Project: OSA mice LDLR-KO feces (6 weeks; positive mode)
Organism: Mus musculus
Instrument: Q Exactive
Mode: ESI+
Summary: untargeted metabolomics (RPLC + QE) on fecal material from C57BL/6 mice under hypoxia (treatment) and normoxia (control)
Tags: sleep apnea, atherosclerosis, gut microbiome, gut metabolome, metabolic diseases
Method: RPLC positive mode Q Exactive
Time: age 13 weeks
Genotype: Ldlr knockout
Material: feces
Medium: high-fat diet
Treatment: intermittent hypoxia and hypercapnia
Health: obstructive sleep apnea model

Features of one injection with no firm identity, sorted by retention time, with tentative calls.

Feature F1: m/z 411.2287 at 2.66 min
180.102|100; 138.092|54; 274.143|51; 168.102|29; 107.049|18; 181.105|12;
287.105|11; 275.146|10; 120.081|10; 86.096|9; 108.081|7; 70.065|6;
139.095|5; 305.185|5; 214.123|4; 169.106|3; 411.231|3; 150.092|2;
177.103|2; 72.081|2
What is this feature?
Likely formula C24H30N2O4 ([M+H]+, ion C24H31N2O4+).
Annotated peaks: 70.065 C4H8N+; 86.096 C5H12N+; 107.049 C7H7O+; 108.081 C7H10N+; 120.081 C8H10N+; 138.092 C8H12NO+; 168.102 C9H14NO2+; 180.102 C10H14NO2+; 214.123 C14H16NO+; 274.143 C16H20NO3+; 287.105 C15H15N2O4+; 305.185 C17H25N2O3+; 411.231 precursor

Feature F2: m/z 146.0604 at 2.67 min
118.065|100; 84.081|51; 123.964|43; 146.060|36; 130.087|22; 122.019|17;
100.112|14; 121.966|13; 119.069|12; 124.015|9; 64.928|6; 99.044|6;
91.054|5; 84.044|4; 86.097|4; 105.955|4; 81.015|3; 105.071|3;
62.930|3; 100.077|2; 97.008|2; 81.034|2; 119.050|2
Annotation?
Composition C9H8NO+; not identified further. Much of the strong signal is not assigned to this ion.

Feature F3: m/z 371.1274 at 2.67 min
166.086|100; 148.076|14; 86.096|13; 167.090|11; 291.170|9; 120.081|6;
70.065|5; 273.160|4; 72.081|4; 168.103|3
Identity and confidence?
Low-mass fragments fit 120.081 C8H10N+, 86.096 C5H12N+, 70.065 C4H8N+. Ranked ion formulas (unconfirmed): C16H23N2O6S+ (score 0.26, explains 92%). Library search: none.

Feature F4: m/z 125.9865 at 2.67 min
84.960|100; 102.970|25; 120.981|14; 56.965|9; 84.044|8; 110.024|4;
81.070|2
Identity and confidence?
Reads as calcium adduct ion (CaC3H4NO2+).

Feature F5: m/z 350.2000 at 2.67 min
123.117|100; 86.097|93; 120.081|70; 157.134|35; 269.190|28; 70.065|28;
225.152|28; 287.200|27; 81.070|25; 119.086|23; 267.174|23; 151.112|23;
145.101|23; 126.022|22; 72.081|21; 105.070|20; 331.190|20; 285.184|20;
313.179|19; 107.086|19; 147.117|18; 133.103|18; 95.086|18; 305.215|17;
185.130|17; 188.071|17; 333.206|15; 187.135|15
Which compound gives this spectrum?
Low-mass fragments fit 147.117 C11H15+, 145.101 C11H13+, 123.117 C9H15+, 120.081 C8H10N+, 119.086 C9H11+, 107.086 C8H11+, 105.070 C8H9+, 95.086 C7H11+, 86.097 C5H12N+, 81.070 C6H9+, 72.081 C4H10N+, 70.065 C4H8N+. Commonly read as 120.081 (phenylalanine immonium), 86.097 (leucine or isoleucine immonium), 70.065 (proline immonium), though other structures fit. No confident formula. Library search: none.

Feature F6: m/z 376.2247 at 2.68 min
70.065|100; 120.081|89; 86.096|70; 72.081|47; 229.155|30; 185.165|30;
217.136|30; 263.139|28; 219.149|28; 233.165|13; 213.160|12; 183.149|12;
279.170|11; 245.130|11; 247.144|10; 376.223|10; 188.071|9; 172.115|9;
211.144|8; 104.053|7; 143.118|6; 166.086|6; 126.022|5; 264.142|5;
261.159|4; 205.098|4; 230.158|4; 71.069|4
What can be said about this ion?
Likely formula C20H29N3O4 ([M+H]+, ion C20H30N3O4+).
Annotated peaks: 70.065 C4H8N+; 72.081 C4H10N+; 86.096 C5H12N+; 120.081 C8H10N+; 143.118 C7H15N2O+; 166.086 C9H12NO2+; 183.149 C10H19N2O+; 185.165 C10H21N2O+; 188.071 C11H10NO2+; 205.098 C11H13N2O2+; 211.144 C11H19N2O2+; 213.160 C11H21N2O2+; 219.149 C13H19N2O+; 229.155 C11H21N2O3+; 233.165 C14H21N2O+; 245.130 C14H17N2O2+; 247.144 C14H19N2O2+; 261.159 C15H21N2O2+; 263.139 C14H19N2O3+; 279.170 C15H23N2O3+ (C5H7NO lost); 376.223 precursor

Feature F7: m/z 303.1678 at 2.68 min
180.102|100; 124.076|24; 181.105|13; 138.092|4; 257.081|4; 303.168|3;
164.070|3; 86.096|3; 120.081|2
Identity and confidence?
Tentative composition C17H23N2O3+.
Annotated peaks: 124.076 C7H10NO+; 180.102 C10H14NO2+; 303.168 precursor

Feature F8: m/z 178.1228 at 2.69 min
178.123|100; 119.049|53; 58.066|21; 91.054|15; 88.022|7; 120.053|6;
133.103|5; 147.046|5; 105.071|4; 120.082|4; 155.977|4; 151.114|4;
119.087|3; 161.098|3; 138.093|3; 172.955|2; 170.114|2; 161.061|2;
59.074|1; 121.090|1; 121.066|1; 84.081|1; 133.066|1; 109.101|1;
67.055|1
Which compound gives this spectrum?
Composition C11H16NO+; not identified further. This scan alone may not settle the call.
Structure candidates for C11H16NO [M]+, most likely first: trimethyl(phenacyl)azanium, C[N+](C)(C)CC(=O)c1ccccc1: 0.07; (2-formylphenyl)methyl-trimethylazanium, C[N+](C)(C)Cc1ccccc1C=O: 0.03; something else: 0.90
Annotated peaks: 58.066 C3H8N+; 91.054 C7H7+ (C4H9NO lost); 105.071 C8H9+ (C3H7NO lost); 119.049 C8H7O+ (C3H9N lost); 178.123 precursor

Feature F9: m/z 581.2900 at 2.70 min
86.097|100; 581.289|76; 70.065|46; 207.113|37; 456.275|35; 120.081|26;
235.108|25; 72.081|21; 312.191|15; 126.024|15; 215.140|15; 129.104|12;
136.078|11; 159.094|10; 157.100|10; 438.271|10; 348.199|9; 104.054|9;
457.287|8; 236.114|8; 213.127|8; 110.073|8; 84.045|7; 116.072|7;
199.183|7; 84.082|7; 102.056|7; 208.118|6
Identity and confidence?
Low-mass fragments fit 120.081 C8H10N+, 102.056 C4H8NO2+, 86.097 C5H12N+, 84.082 C5H10N+, 84.045 C4H6NO+, 72.081 C4H10N+, 70.065 C4H8N+. Commonly read as 120.081 (phenylalanine immonium), 86.097 (leucine or isoleucine immonium), 70.065 (proline immonium), though other structures fit. No confident formula. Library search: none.

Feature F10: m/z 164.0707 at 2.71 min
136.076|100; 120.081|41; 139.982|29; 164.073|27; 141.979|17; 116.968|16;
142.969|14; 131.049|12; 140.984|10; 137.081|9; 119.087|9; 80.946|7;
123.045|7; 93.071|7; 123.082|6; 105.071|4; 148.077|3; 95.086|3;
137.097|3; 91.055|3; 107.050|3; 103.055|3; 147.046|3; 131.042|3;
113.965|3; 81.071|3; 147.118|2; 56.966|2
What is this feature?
Tentatively Tyrosine, NC(Cc1ccc(O)cc1)C(=O)O or a related isomer (C9H11NO3, [M+H-H2O]+).
Structure candidates for C9H11NO3 [M+H-H2O]+, most likely first: Tyrosine, NC(Cc1ccc(O)cc1)C(=O)O: 0.07; 3-Hydroxyphenylalanine, NC(Cc1cccc(O)c1)C(=O)O: 0.03; something else: 0.90
Annotated peaks: 93.071 C7H9+ (C2HNO2 lost); 120.081 C8H10N+ (CO2 lost); 136.076 C8H10NO+ (CO lost)

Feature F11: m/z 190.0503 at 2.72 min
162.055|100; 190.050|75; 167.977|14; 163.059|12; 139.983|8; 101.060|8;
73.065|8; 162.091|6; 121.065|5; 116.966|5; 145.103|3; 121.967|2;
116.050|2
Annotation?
Likely formula C10H7NO3 ([M+H]+, ion C10H8NO3+). This scan alone may not settle the call.
Annotated peaks: 162.055 C9H8NO2+ (CO lost); 190.050 precursor

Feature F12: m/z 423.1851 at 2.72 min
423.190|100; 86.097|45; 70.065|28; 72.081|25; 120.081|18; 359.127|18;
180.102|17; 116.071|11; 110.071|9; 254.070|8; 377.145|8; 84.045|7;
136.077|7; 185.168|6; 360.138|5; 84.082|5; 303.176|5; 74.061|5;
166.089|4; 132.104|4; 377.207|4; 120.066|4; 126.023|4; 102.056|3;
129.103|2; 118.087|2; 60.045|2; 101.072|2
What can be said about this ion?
Neutral losses: C2H6O to 377.145. Low-mass fragments fit 129.103 C6H13N2O+, 120.081 C8H10N+, 118.087 C5H12NO2+, 116.071 C5H10NO2+, 102.056 C4H8NO2+, 86.097 C5H12N+, 84.082 C5H10N+, 84.045 C4H6NO+, 74.061 C3H8NO+, 72.081 C4H10N+, 70.065 C4H8N+, 60.045 C2H6NO+. Commonly read as 120.081 (phenylalanine immonium), 86.097 (leucine or isoleucine immonium), 84.045 (glutamate or glutamine fragment), though other structures fit. No confident formula. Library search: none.

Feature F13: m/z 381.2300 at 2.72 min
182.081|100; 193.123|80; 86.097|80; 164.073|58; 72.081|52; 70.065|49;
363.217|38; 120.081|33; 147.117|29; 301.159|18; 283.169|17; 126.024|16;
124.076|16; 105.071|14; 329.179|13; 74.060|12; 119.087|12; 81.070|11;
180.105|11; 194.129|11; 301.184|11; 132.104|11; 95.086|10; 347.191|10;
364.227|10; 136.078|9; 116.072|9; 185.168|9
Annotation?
Low-mass fragments fit 147.117 C11H15+, 120.081 C8H10N+, 105.071 C8H9+, 95.086 C7H11+, 86.097 C5H12N+, 81.070 C6H9+, 74.060 C3H8NO+, 72.081 C4H10N+, 70.065 C4H8N+. Commonly read as 120.081 (phenylalanine immonium), 86.097 (leucine or isoleucine immonium), 70.065 (proline immonium), though other structures fit. No confident formula. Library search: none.

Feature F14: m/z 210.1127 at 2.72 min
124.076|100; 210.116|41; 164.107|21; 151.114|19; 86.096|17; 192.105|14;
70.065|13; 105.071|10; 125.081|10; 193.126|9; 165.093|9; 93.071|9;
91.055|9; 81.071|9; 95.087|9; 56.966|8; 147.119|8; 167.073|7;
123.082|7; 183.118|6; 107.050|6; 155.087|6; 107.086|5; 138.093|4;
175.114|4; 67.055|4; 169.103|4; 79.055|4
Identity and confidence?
Likely formula C11H15NO3 ([M+H]+, ion C11H16NO3+).
Annotated peaks: 67.055 C5H7+; 70.065 C4H8N+; 79.055 C6H7+; 81.071 C6H9+; 86.096 C5H12N+; 91.055 C7H7+; 93.071 C7H9+; 95.087 C7H11+; 107.050 C7H7O+; 107.086 C8H11+; 123.082 C8H11O+ (C3H5NO2 lost); 124.076 C7H10NO+ (C4H6O2 lost); 164.107 C10H14NO+ (CH2O2 lost)

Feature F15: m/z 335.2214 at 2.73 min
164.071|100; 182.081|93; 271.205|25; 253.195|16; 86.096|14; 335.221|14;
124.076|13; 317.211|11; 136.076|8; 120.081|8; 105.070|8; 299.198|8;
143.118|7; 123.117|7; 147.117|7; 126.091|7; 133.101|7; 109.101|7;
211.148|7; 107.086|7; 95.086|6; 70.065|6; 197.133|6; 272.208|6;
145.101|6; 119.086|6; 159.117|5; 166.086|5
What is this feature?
Neutral losses: H2O to 317.211, CH2O2 + H2O to 271.205. Low-mass fragments fit 159.117 C12H15+, 147.117 C11H15+, 145.101 C11H13+, 133.101 C10H13+, 123.117 C9H15+, 120.081 C8H10N+, 119.086 C9H11+, 109.101 C8H13+, 107.086 C8H11+, 105.070 C8H9+, 95.086 C7H11+, 86.096 C5H12N+, 70.065 C4H8N+. No confident formula. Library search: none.

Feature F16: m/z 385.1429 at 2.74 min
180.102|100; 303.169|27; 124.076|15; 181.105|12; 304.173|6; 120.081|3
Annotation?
Ranked ion formulas (unconfirmed): C17H25N2O6S+ (score 0.20, explains 89%). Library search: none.

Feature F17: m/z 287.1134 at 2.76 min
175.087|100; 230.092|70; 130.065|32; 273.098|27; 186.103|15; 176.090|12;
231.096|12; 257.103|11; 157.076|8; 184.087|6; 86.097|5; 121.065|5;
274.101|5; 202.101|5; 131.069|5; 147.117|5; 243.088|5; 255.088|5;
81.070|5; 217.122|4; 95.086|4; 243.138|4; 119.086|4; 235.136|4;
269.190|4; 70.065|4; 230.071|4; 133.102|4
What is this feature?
Tentative composition C14H15N4O3+.
Annotated peaks: 81.070 C6H9+; 95.086 C7H11+; 121.065 C8H9O+; 130.065 C9H8N+; 147.117 C11H15+; 157.076 C10H9N2+; 175.087 C10H11N2O+; 184.087 C11H10N3+; 186.103 C11H12N3+; 230.092 C12H12N3O2+ (C2H3NO lost); 243.088 C12H11N4O2+ (C2H4O lost); 255.088 C13H11N4O2+ (CH4O lost); 257.103 C13H13N4O2+ (CH2O lost); 273.098 C13H13N4O3+ (CH2 lost)

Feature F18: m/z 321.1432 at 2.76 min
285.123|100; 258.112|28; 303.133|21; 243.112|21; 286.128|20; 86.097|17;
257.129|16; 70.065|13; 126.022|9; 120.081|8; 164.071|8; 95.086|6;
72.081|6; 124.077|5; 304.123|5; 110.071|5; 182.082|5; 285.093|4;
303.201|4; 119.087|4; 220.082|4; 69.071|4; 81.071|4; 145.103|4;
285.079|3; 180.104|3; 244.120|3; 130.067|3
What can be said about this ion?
Likely formula C16H20N2O5 ([M+H]+, ion C16H21N2O5+).
Annotated peaks: 69.071 C5H9+; 70.065 C4H8N+; 72.081 C4H10N+; 86.097 C5H12N+; 95.086 C7H11+; 120.081 C8H10N+; 164.071 C9H10NO2+; 182.082 C9H12NO3+; 243.112 C14H15N2O2+ (C2H6O3 lost); 257.129 C15H17N2O2+ (CH2O2 + H2O lost); 258.112 C15H16NO3+ (CH5NO2 lost); 285.123 C16H17N2O3+ (2 H2O lost); 303.133 C16H19N2O4+ (H2O lost)

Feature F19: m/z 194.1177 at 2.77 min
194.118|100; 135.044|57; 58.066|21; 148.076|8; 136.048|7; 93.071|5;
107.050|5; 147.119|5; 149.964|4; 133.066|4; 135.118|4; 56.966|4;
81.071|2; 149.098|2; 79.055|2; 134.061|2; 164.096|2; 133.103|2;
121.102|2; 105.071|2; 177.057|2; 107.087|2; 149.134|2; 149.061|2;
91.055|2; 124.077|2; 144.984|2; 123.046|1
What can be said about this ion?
Likely formula C11H15NO2 ([M+H]+, ion C11H16NO2+).
Structure candidates, most likely first: 2-[[ethyl(methyl)amino]methyl]benzoic acid, CCN(C)Cc1ccccc1C(=O)O as [M+H]+: 0.06; (3-carboxyphenyl)methyl-trimethylazanium, C[N+](C)(C)Cc1cccc(C(=O)O)c1 as [M]+: 0.04; (4-carboxyphenyl)methyl-trimethylazanium, C[N+](C)(C)Cc1ccc(C(=O)O)cc1 as [M]+: 0.04; something else: 0.86
Annotated peaks: 58.066 C3H8N+; 81.071 C6H9+; 93.071 C7H9+; 107.050 C7H7O+ (C4H9NO lost); 135.044 C8H7O2+ (C3H9N lost); 148.076 C9H10NO+ (C2H6O lost); 194.118 precursor
